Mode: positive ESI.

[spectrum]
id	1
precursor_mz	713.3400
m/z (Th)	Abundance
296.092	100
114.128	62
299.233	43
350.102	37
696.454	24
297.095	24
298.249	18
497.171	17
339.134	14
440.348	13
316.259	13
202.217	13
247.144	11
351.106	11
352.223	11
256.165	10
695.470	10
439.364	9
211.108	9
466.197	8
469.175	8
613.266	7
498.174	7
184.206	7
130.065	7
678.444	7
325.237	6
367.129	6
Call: Small ions: 130.065 C9H8N+, 114.128 C7H16N+. It comes off at 42.5 min.

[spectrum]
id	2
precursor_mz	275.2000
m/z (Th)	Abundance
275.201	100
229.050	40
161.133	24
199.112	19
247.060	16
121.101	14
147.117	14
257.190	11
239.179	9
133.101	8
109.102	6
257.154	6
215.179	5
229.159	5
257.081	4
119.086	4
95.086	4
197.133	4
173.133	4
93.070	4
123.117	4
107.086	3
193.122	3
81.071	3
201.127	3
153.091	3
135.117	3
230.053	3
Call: Mass differences fit H2O to 257.190, 2 H2O to 239.179, C2H6O to 229.159, C2H4O2 to 215.179. Small ions: 173.133 C13H17+, 161.133 C12H17+, 147.117 C11H15+, 135.117 C10H15+, 133.101 C10H13+, 123.117 C9H15+, 121.101 C9H13+, 119.086 C9H11+, 109.102 C8H13+, 107.086 C8H11+, 95.086 C7H11+, 93.070 C7H9+, 81.071 C6H9+. It comes off at 42.5 min.

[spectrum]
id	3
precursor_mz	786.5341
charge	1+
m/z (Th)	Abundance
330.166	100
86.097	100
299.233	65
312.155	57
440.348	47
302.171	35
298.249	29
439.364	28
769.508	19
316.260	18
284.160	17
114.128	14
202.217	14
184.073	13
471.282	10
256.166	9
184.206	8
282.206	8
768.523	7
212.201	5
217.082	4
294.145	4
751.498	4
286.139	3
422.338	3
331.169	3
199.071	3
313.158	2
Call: Mass differences fit NH3 to 769.508. Small ions: 114.128 C7H16N+, 86.097 C5H12N+. It comes off at 42.5 min.

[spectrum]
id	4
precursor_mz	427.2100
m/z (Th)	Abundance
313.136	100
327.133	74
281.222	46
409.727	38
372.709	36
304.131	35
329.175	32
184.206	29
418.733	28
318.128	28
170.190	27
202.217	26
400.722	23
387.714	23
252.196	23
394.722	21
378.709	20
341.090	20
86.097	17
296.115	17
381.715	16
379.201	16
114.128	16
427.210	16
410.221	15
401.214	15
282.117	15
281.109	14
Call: Small ions: 170.190 C11H24N+, 114.128 C7H16N+, 86.097 C5H12N+. Often a marker: 86.097 (leucine or isoleucine immonium); isomers are possible. It comes off at 42.5 min.

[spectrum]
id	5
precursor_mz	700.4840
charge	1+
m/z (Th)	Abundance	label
269.211	100	C16H29O3+
89.060	15	C4H9O2+
133.086	12	C6H13O3+
271.202	7
114.128	6
270.216	5
412.317	4
177.112	4
681.454	3
86.097	3
313.237	3
270.145	3
259.060	2
Call: Tentative composition C34H70NO13+. Estimated probability 0.51. It comes off at 42.6 min.

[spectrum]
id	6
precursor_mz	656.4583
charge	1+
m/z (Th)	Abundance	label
269.211	100	C16H29O3+
133.086	11	C6H13O3+
89.060	10	C4H9O2+
419.753	4
270.214	4
177.112	3
259.060	2
420.253	2
Call: Ion C32H66NO12+, likely [M+NH4]+ of C32H62O12; structure open. Estimated probability 0.77. It comes off at 42.7 min.

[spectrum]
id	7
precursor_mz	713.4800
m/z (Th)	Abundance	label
296.092	100	C17H14NO4+
114.128	98	C7H16N+
299.233	54	C16H31N2O3+
350.102	39	C20H16NO5+
696.454	34	C35H62N5O9+ loss of NH3
297.095	33
298.249	23	C16H32N3O2+
271.202	18	C14H27N2O3+
440.348	16
497.171	16
351.106	15
316.259	14	C16H34N3O3+
339.134	14	C19H19N2O4+
202.217	14	C12H28NO+
256.166	14	C12H22N3O3+
695.470	12	C35H63N6O8+ loss of H2O
498.174	12
439.365	12	C24H47N4O3+
352.223	12	C18H30N3O4+
285.145	11	C13H21N2O5+
247.144	11	C14H19N2O2+
211.108	10	C10H15N2O3+
184.206	9	C12H26N+
466.198	8
469.175	8
412.316	7
678.444	7	C35H60N5O8+ loss of H2O + NH3
270.218	7	C14H28N3O2+
Call: Tentative composition C35H65N6O9+. Estimated probability 0.59. It comes off at 42.7 min.

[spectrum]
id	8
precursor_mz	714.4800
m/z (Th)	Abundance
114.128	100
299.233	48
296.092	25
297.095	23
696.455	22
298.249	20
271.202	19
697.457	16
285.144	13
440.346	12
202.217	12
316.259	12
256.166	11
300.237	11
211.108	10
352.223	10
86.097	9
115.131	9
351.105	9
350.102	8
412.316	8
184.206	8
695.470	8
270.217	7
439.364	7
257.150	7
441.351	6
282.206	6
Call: Mass differences fit NH3 to 697.457. Small ions: 114.128 C7H16N+, 86.097 C5H12N+. It comes off at 42.7 min.

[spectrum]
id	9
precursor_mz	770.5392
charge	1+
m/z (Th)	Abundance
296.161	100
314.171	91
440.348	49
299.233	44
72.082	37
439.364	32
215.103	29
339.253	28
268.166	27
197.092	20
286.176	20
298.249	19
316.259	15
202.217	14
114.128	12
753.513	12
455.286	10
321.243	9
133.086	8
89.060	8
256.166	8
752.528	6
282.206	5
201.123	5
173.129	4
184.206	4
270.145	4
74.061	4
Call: Mass differences fit NH3 to 753.513. Small ions: 114.128 C7H16N+, 89.060 C4H9O2+, 72.082 C4H10N+. It comes off at 42.7 min.

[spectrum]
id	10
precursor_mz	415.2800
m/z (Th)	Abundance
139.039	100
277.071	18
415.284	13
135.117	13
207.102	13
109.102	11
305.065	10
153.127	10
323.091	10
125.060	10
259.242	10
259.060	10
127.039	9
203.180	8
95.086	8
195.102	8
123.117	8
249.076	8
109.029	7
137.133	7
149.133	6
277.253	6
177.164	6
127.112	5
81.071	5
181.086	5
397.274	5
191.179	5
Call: Small ions: 149.133 C11H17+, 137.133 C10H17+, 135.117 C10H15+, 125.060 C7H9O2+, 123.117 C9H15+, 109.102 C8H13+, 109.029 C6H5O2+, 95.086 C7H11+, 81.071 C6H9+. It comes off at 42.7 min.

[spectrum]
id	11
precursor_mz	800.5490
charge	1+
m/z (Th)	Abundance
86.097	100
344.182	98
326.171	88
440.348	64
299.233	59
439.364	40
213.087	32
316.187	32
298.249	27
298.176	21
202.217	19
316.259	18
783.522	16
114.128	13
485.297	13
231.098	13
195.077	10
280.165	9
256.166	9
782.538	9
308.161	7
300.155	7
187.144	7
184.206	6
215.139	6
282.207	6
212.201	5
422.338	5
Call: Mass differences fit NH3 to 783.522. Small ions: 114.128 C7H16N+, 86.097 C5H12N+. Often a marker: 86.097 (leucine or isoleucine immonium); isomers are possible. It comes off at 42.7 min.

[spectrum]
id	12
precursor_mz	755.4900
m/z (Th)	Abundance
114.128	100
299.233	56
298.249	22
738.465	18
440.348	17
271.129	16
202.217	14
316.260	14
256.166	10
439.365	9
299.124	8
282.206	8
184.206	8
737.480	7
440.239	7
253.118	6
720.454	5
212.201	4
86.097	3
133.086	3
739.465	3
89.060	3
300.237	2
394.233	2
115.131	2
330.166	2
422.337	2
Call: Mass differences fit NH3 to 738.465. Small ions: 114.128 C7H16N+. It comes off at 42.8 min.

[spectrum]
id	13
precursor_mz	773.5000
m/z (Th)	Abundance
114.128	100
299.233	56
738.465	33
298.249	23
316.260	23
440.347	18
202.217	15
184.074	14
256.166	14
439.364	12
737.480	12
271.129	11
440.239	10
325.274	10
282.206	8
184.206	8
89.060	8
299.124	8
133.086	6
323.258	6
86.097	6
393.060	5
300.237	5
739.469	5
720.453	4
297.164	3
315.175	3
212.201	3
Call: Mass differences fit H2O + NH3 to 738.465, 2 H2O to 737.480. Small ions: 114.128 C7H16N+, 89.060 C4H9O2+, 86.097 C5H12N+. It comes off at 42.8 min.

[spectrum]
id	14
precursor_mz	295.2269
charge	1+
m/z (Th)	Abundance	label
157.050	100
277.216	68	C18H29O2+ loss of H2O
272.094	32
81.071	29	C6H9+
203.091	24
121.101	20	C9H13+ loss of C9H18O3
67.055	19	C5H7+
93.070	17	C7H9+
259.206	17	C18H27O+ loss of 2 H2O
217.195	17	C16H25+ loss of C2H6O3
95.086	16	C7H11+
123.117	16	C9H15+ loss of C9H16O3
149.133	14	C11H17+ loss of C7H14O3
107.086	14	C8H11+ loss of C10H20O3
109.102	13	C8H13+ loss of C10H18O3
241.195	13	C18H25+ loss of 3 H2O
163.148	12	C12H19+ loss of C6H12O3
133.101	12	C10H13+ loss of C8H18O3
207.138	12	C13H19O2+ loss of C5H12O
147.117	12	C11H15+ loss of C7H16O3
135.117	12	C10H15+ loss of C8H16O3
295.227	11	C18H31O3+ precursor
158.053	11
83.086	10	C6H11+
221.117	10
119.086	10	C9H11+ loss of C9H20O3
193.122	10	C12H17O2+ loss of C6H14O
249.078	10
Call: Ion formula C18H31O3+; adduct and structure open. Estimated probability 1.00. It comes off at 42.8 min.

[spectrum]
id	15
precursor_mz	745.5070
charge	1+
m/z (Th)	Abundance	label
114.128	100	C7H16N+
299.233	59	C16H31N2O3+
269.211	45	C16H29O3+
710.470	28	C36H64N5O9+ loss of H2O + NH3
298.249	27	C16H32N3O2+
440.348	20
316.259	19	C16H34N3O3+
271.129	17	C12H19N2O5+
256.165	16	C12H22N3O3+
289.139	14	C12H21N2O6+
86.097	14	C5H12N+
709.486	11	C36H65N6O8+ loss of 2 H2O
243.134	11	C11H19N2O4+
439.364	11	C24H47N4O3+
412.244	11
202.217	10	C12H28NO+
89.060	10
133.086	8
282.206	8	C16H28NO3+
270.215	8
184.206	7	C12H26N+
212.201	4
313.237	4
711.473	3
692.459	3
177.112	3
300.236	2
115.131	2
Call: Ion C36H69N6O10+, likely [M+H]+ of C36H68N6O10; structure open. Class: Carboxylic acids and derivatives. Estimated probability 0.79. It comes off at 42.9 min.

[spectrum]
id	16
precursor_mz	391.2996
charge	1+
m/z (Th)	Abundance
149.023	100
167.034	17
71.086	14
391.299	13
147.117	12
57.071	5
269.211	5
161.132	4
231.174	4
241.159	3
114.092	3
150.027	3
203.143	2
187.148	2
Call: Tentative composition C28H39O+. This ion alone may not settle the call. Some main peaks are unassigned, so the spectrum may be mixed. It comes off at 42.9 min.

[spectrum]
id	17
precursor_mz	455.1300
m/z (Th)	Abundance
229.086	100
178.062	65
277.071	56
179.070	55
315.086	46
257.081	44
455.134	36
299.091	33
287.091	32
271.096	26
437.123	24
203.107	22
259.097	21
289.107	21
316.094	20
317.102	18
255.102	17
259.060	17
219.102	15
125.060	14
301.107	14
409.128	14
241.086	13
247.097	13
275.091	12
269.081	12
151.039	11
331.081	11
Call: Candidate ion formulas, none certain: C22H24NaO9+, score 0.17; C20H27N2O6S2+, score 0.09. It comes off at 42.9 min.

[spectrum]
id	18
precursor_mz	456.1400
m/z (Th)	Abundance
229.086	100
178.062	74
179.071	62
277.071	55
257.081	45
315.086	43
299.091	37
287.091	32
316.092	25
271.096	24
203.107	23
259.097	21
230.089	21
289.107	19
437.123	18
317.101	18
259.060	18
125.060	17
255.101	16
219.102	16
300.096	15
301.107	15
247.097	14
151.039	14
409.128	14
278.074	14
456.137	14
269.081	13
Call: Candidate ion formulas, none certain: C22H22N3O8+, score 0.86. If right, neutral C22H21N3O8, [M+H]+. If C22H22N3O8+: assigned ions: 316.092 C15H14N3O5+, 301.107 C17H17O5+, 287.091 C16H15O5+, 277.071 C14H13O6+, 271.096 C16H15O4+, 269.081 C16H13O4+, 259.097 C15H15O4+, 259.060 C14H11O5+, 257.081 C15H13O4+, 255.101 C16H15O3+, 247.097 C14H15O4+, 229.086 C14H13O3+, 219.102 C13H15O3+, 203.107 C13H15O2+, 179.071 C10H11O3+, 178.062 C8H8N3O2+, 151.039 C8H7O3+, 125.060 C7H9O2+. It comes off at 42.9 min.

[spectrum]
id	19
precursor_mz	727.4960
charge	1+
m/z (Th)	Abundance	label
114.128	100	C7H16N+
299.233	54	C16H31N2O3+
339.253	39
298.249	23
440.348	19
692.459	19	C36H62N5O8+ loss of H2O + NH3
316.259	17
133.086	15
321.242	14	C20H33O3+
340.256	14
89.060	13
202.217	12	C12H28NO+
710.470	12	C36H64N5O9+ loss of NH3
256.166	11	C12H22N3O3+
439.364	11	C24H47N4O3+
271.129	9	C12H19N2O5+
184.206	9	C12H26N+
243.134	8	C11H19N2O4+
179.070	8	C10H11O3+
269.211	7	C16H29O3+
691.476	7	C36H63N6O7+ loss of 2 H2O
282.206	7	C16H28NO3+
86.097	5	C5H12N+
295.226	5
412.245	5	C20H34N3O6+
277.216	5
709.486	5	C36H65N6O8+ loss of H2O
241.180	5	C14H25O3+
Call: Tentative composition C36H67N6O9+. Estimated probability 0.59. It comes off at 43.0 min.

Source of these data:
Organism: Aspergillus nidulans
Mass spectrometer: Q Exactive
Preparation in this study: Organic solvent extracts of fungal cultures analysed by LC-MS/MS on a Q Exactive.
Extract: organic solvent extract
Strain: FGSC A4
Genotype: rpdA knockdown
Title: Effect of HDAC inhibition on metabolome of Aspergillus nidulans and discovery of many aspercryptins
